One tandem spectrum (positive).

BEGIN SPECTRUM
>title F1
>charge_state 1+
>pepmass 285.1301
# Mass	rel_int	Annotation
285.131	100	C12H22NaO6+ precursor
267.120	3
257.117	3
253.173	6
253.104	1	C11H18NaO5+ (CH4O lost)
249.110	3
239.126	1
231.101	2
221.116	2
193.122	1	C12H17O2+ (H5NaO4 lost)
165.090	1	C10H13O2+
155.070	2	C8H11O3+
151.075	2	C9H11O2+
147.116	2	C11H15+
131.070	2	C6H11O3+
127.075	3	C7H11O2+
123.080	2	C8H11O+
115.038	1	C5H7O3+
114.066	2
113.059	2	C6H9O2+
99.044	3	C5H7O2+
85.064	2	C5H9O+
END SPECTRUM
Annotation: Ion formula probably C12H22NaO6+. The call may need more than this one scan. Estimated probability 0.58. tR 261 s.

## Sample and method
Source given for the study: environmental samples
Instrument: LTQ Orbitrap Elite
Study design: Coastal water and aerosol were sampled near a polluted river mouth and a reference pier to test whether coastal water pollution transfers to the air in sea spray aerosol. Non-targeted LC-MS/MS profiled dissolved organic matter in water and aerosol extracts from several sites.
Sample metadata: latitude and longitude as deposited: 32.58 N, 117.13 W; setting: coastal air; material: aerosol; site: Imperial Beach; method: LC-MS/MS positive mode, LTQ Orbitrap Elite
Project: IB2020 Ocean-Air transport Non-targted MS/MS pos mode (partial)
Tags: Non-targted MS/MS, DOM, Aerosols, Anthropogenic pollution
